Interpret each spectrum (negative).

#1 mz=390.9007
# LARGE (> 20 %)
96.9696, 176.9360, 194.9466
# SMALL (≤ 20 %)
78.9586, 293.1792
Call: Reads as inorganic or metal-containing ion.

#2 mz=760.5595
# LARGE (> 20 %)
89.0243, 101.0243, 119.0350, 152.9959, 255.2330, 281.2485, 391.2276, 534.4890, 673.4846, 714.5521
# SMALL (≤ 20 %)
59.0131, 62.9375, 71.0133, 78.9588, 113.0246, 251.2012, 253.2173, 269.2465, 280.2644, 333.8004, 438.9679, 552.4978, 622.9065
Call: Neutral losses: CH2O2 to 714.5521.

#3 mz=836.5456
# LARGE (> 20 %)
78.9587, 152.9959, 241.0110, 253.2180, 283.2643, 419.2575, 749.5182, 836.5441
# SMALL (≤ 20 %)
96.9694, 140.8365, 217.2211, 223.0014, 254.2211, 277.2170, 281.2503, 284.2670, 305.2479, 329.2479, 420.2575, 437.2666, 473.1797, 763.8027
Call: Tentatively the lipid PS 40:5 (C46H80NO10P, [M-H]-).
Peaks: 836.5441 = precursor; 437.2666 = C21H42O7P-; 419.2575 = C21H40O6P-; 329.2479 = C22H33O2-; 305.2479 = C20H33O2-; 283.2643 = C18H35O2-; 277.2170 = C18H29O2-; 253.2180 = C16H29O2-; 223.0014 = C6H8O7P-; 152.9959 = C3H6O5P-; 78.9587 = O3P-

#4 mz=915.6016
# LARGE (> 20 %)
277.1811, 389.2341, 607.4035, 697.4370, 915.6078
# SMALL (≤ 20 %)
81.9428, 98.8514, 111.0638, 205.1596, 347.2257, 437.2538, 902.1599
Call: [M-H]- of C56H84O10; best candidate, uncertain: CC(C)(C)c1cc(CCC(=O)OCC(CO)(COC(=O)CCc2cc(C(C)(C)C)c(O)c(C(C)(C)C)c2)COC(=O)CCc2cc(C(C)(C)C)c(O)c(C(C)(C)C)c2)cc(C(C)(C)C)c1O. Likely class: Benzene and substituted derivatives.
Peaks: 915.6078 = precursor; 437.2538 = C24H37O7-; 389.2341 = C23H33O5-; 277.1811 = C17H25O3-; 205.1596 = C14H21O-
Candidates for C56H84O10 [M-H]-, with the chance of each: CC(C)(C)c1cc(CCC(=O)OCC(CO)(COC(=O)CCc2cc(C(C)(C)C)c(O)c(C(C)(C)C)c2)COC(=O)CCc2cc(C(C)(C)C)c(O)c(C(C)(C)C)c2)cc(C(C)(C)C)c1O 0.61; none of these 0.39

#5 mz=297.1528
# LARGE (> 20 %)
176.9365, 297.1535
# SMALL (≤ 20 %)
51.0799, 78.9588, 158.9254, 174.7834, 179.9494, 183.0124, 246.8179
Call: Reads as inorganic or metal-containing ion.

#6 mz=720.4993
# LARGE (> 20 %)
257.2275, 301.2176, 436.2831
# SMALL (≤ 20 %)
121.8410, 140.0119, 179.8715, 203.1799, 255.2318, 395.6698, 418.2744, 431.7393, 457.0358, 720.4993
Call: Tentatively the lipid PE O-36:6 (C41H72NO7P, [M-H]-).
Peaks: 720.4993 = precursor; 436.2831 = C21H43NO6P-; 418.2744 = C21H41NO5P-; 301.2176 = C20H29O2-; 257.2275 = C19H29-; 203.1799 = C15H23-; 140.0119 = C2H7NO4P-

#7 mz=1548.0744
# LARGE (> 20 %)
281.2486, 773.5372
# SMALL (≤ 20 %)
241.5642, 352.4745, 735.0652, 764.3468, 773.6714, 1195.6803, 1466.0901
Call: Ion formula probably C84H157O20P2-.
Peaks: 281.2486 = C18H33O2-

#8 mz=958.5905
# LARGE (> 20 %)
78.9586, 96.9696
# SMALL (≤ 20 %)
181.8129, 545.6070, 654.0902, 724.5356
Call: Ion formula probably C46H89NO17P-.
Peaks: 96.9696 = H2O4P-; 78.9586 = O3P-
Candidates for C46H90NO17P [M-H]-, with the chance of each: MIPC t18:0/16:0, CCCCCCCCCCCCCCCC(=O)NC(COP(=O)(O)OC1C(O)C(O)C(O)C(O)C1OC1OC(CO)C(O)C(O)C1O)C(O)C(O)CCCCCCCCCCCCCC 0.16; MIPC t20:0/14:0, CCCCCCCCCCCCCCCCC(O)C(O)C(COP(=O)(O)OC1C(O)C(O)C(O)C(O)C1OC1OC(CO)C(O)C(O)C1O)NC(=O)CCCCCCCCCCCCC 0.04; MIPC d18:0/16:0, CCCCCCCCCCCCCCCC(O)C(COP(=O)(O)OC1C(O)C(O)C(O)C(O)C1OC1OC(CO)C(O)C(O)C1O)NC(=O)C(O)CCCCCCCCCCCCCC 0.04; none of these 0.76

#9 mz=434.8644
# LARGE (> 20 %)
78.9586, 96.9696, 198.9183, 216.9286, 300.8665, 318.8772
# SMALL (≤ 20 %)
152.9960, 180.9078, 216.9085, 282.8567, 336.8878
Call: Reads as inorganic or metal-containing ion.

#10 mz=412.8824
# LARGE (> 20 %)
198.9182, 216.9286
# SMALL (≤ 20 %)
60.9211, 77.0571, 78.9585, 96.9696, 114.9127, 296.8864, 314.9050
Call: Reads as inorganic or metal-containing ion.

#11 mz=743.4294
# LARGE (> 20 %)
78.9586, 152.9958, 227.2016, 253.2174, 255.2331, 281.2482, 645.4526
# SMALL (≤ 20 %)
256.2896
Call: Candidate ion formulas, none certain: C35H69O12P2- (score 0.64, explains 93%). If C35H69O12P2-: fragments: 645.4526 C35H66O8P-, 281.2482 C18H33O2-, 255.2331 C16H31O2-, 253.2174 C16H29O2-, 227.2016 C14H27O2-, 152.9958 C3H6O5P-, 78.9586 O3P-.

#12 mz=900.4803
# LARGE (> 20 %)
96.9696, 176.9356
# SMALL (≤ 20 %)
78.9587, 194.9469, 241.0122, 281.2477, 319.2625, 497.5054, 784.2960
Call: Likely salt cluster ion: CH6O10Cl11P2Na12-.

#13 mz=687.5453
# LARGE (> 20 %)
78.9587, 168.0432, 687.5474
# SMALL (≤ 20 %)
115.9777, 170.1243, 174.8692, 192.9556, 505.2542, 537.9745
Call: Candidate ion formulas, none certain: C38H76N2O6P- (score 0.12, explains 69%).

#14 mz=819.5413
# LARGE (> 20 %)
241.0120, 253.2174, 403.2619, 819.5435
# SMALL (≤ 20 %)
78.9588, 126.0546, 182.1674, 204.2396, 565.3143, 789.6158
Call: Likely formula C43H81O12P ([M-H]-, ion C43H80O12P-). Likely class: Glycerophospholipids.
Peaks: 819.5435 = precursor; 565.3143 = C27H50O10P-; 403.2619 = C21H40O5P-; 253.2174 = C16H29O2-; 241.0120 = C6H10O8P-; 78.9588 = O3P-

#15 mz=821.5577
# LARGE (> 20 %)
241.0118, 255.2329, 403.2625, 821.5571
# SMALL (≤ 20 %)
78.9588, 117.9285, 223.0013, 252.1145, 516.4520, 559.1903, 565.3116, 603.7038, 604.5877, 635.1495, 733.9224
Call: Likely the lipid PI O-34:1 (C43H83O12P, [M-H]-).
Peaks: 821.5571 = precursor; 403.2625 = C21H40O5P-; 255.2329 = C16H31O2-; 241.0118 = C6H10O8P-; 223.0013 = C6H8O7P-; 78.9588 = O3P-

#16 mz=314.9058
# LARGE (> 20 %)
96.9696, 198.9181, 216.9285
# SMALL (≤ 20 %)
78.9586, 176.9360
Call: Reads as inorganic or metal-containing ion.

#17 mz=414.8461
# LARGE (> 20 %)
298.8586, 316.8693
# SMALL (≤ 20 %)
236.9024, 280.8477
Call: Reads as inorganic or metal-containing ion.

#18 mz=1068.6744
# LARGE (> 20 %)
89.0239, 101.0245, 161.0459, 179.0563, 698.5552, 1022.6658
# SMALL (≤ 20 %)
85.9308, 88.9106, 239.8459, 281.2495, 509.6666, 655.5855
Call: Neutral losses: CH2O2 to 1022.6658.

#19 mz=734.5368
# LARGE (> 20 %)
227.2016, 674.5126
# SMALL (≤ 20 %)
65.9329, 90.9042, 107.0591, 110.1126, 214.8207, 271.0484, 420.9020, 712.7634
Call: Tentatively the lipid PC O-30:1 (C38H76NO7P, [M+HCOO]-).
Peaks: 674.5126 = C37H73NO7P-; 227.2016 = C14H27O2-

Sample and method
Source: Homo sapiens
Acquired on: Thermo Q Exactive Orbitrap
Strain: LNCaP AI
Extract: butanol-methanol (1:1)
Method: negative polarity, reversed-phase C18
Material: LNCaP AI cells
This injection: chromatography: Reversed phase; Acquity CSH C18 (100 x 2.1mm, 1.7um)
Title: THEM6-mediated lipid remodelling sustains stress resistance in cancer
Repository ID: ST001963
